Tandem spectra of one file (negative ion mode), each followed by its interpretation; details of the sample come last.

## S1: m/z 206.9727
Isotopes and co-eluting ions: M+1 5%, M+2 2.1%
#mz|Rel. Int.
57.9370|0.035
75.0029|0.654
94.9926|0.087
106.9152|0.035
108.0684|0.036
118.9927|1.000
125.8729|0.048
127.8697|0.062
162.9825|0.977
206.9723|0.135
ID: Reads as inorganic or metal-containing ion. This scan alone may not settle the call. Confidence 0.78. Observed at 777 s. Energy setting: 35.

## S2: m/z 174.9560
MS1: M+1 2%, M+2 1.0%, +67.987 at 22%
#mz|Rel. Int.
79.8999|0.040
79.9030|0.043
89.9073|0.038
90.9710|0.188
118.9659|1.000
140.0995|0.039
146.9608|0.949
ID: Likely calcium adduct ion: CaC3H3O6-. Confidence 0.89. Observed at 777 s. Energy setting: 35.

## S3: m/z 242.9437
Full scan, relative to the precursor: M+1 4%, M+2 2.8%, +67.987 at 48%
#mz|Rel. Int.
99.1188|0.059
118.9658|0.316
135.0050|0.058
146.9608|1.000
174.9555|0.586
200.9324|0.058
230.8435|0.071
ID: Reads as inorganic or metal-containing ion. This scan alone may not settle the call. Confidence 0.78. Observed at 779 s. Energy setting: 35.

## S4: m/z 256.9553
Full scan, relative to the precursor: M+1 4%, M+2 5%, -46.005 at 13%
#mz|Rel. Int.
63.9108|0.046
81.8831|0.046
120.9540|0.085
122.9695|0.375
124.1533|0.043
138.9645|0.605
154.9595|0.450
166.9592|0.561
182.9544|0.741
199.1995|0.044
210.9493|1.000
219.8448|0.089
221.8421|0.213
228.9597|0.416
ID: Reads as inorganic or metal-containing ion. Confidence 0.80. Observed at 777 s. Energy setting: 35.

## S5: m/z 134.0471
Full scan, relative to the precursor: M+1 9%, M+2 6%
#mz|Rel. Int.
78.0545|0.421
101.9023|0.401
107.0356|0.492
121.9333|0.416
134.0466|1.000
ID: Tentative composition C5H4N5-. Observed at 781 s. Energy setting: 35.

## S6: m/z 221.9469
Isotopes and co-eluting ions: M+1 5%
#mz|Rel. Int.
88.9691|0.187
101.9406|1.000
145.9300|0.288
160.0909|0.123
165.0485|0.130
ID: Likely iron adduct ion: FeC4H6O7-. Confidence 0.66. Observed at 781 s. Energy setting: 35.

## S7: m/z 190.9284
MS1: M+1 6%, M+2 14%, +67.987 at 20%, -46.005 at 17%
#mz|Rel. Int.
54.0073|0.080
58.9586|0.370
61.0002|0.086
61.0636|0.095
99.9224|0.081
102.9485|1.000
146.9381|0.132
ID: Reads as inorganic or metal-containing ion. Confidence 0.80. Observed at 781 s. Energy setting: 35.

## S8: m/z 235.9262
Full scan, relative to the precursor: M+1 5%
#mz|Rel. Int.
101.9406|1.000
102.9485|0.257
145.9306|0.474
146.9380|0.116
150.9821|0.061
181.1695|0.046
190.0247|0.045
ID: Reads as inorganic or metal-containing ion. Confidence 0.80. Observed at 777 s. Energy setting: 35.

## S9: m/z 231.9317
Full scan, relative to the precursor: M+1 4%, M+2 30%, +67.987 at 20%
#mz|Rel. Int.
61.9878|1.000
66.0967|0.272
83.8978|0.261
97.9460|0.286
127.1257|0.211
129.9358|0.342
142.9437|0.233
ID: Reads as inorganic or metal-containing ion. Confidence 0.80. Observed at 779 s. Energy setting: 35.

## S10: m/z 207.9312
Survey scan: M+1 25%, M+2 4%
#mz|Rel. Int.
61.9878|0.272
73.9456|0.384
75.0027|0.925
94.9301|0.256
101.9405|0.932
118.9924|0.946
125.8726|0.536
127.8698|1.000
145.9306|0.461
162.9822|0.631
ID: Reads as inorganic or metal-containing ion. Confidence 0.80. Observed at 779 s. Energy setting: 35.

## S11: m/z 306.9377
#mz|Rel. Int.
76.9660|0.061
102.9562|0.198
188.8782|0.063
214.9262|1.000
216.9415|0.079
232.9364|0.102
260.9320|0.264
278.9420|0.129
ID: Reads as inorganic or metal-containing ion. Confidence 0.80. Observed at 779 s. Energy setting: 35.

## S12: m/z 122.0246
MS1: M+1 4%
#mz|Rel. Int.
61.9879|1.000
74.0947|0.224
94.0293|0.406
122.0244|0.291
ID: Tentative composition C6H4NO2-. This scan alone may not settle the call. Much of the strong signal is not assigned to this ion. Observed at 779 s. Energy setting: 35.

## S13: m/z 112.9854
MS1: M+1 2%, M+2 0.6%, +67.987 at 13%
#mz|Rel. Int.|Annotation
68.9954|1.000|CF3-
ID: [M-H]- of C2HF3O2; best candidate, uncertain: Trifluoroacetic acid, O=C(O)C(F)(F)F. Confidence 0.53. Observed at 777 s. Energy setting: 35.
Structure candidates for C2HF3O2 [M-H]-, most likely first: 0.53 Trifluoroacetic acid, O=C(O)C(F)(F)F | 0.47 not listed

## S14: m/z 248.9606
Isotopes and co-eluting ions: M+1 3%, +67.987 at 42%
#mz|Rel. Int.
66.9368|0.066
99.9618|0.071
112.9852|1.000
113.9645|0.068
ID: Reads as inorganic or metal-containing ion. Confidence 0.65. Observed at 779 s. Energy setting: 35.

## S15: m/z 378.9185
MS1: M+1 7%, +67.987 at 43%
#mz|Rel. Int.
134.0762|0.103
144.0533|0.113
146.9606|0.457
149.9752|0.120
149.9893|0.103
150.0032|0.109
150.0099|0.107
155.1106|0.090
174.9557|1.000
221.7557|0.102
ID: Reads as inorganic or metal-containing ion. Confidence 0.80. Observed at 780 s. Energy setting: 35.

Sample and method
Source: Vibrio cholerae
MS platform: Thermo Fusion Orbitrap
Material: bacterial cells
Strain: N16961 background
Method: rp neg
This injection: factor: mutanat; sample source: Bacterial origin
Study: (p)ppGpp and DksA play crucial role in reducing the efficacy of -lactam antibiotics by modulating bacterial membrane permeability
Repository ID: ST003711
